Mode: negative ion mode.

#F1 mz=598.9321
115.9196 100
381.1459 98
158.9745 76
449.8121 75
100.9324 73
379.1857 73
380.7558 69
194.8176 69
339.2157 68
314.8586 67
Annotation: Likely inorganic or metal-containing ion. (p = 0.65). RT = 8.9 min Collision energy 30.

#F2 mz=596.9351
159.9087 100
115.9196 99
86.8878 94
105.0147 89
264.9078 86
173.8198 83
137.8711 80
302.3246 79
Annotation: Likely inorganic or metal-containing ion. (p = 0.65). RT = 8.9 min Collision energy 30.

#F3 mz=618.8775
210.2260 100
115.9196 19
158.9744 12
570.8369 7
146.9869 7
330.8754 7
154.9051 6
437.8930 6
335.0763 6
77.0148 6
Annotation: Likely inorganic or metal-containing ion. (p = 0.65). RT = 8.9 min Collision energy 30.

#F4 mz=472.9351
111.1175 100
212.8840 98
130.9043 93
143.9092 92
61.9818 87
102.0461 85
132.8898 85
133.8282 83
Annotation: Likely inorganic or metal-containing ion. (p = 0.65). RT = 8.9 min Collision energy 30.

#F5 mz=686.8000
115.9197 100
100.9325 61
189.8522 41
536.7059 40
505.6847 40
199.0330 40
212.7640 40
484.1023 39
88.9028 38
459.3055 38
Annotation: Likely inorganic or metal-containing ion. (p = 0.65). RT = 9.0 min Collision energy 30.

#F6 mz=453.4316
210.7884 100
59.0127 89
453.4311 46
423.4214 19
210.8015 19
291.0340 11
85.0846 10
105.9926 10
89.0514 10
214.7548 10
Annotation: Ion formula probably C29H57O3-. RT = 9.0 min Collision energy 30.

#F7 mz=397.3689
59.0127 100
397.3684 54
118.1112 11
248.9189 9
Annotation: Ion formula probably C25H49O3-. (p = 0.72). RT = 9.0 min Collision energy 30.
Fragment ions: 59.0127 C2H3O2- | 397.3684 precursor

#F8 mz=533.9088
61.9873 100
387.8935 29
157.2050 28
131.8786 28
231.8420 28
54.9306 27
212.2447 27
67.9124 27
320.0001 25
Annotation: Likely inorganic or metal-containing ion. (p = 0.65). RT = 9.0 min Collision energy 30.

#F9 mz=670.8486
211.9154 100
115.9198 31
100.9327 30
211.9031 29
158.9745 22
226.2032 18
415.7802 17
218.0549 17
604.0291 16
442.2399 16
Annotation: Likely inorganic or metal-containing ion. (p = 0.65). RT = 9.0 min Collision energy 30.

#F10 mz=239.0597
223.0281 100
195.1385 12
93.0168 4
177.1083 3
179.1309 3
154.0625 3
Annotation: Candidate ion formulas, none certain: C8H15O6S- 0.51. The first would be C8H16O6S as [M-H]-. RT = 9.0 min Collision energy 30.

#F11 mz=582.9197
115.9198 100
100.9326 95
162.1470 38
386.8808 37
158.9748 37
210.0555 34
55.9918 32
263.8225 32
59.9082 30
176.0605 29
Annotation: Likely inorganic or metal-containing ion. (p = 0.65). RT = 9.0 min Collision energy 30.

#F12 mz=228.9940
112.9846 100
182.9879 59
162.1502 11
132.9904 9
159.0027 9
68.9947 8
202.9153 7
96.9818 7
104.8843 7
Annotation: Composition C4H3F6O4-; not identified further. Class: Organooxygen compounds. A better scan would help confirm this. (p = 0.96). RT = 9.0 min Collision energy 30.
Fragment ions: 68.9947 CF3- | 112.9846 C2F3O2- | 182.9879 C3HF6O2-

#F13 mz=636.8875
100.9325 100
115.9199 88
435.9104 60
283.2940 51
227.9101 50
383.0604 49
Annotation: Likely inorganic or metal-containing ion. (p = 0.65). RT = 9.0 min Collision energy 30.

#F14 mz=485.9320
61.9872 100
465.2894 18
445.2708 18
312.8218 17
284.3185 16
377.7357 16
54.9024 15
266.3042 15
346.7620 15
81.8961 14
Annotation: Likely inorganic or metal-containing ion. (p = 0.65). RT = 9.0 min Collision energy 30.

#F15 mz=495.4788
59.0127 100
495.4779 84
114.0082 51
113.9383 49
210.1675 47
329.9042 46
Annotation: Ion formula probably C32H63O3-. Some main peaks are unassigned, so the spectrum may be mixed. RT = 9.0 min Collision energy 30.

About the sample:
Acquired on: Thermo Q Exactive HF-X Orbitrap
Preparation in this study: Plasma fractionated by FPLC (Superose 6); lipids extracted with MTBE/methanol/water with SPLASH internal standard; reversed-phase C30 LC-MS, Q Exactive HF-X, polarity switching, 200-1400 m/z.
Method: reversed phase C30, polarity switching
Run type: pooled QC
This injection: chromatography: Reversed phase; Thermo Accucore C30 (150 x 2.1 mm, 2.6 µm); sec fraction: QC Pool; material: Blood (plasma)
Title: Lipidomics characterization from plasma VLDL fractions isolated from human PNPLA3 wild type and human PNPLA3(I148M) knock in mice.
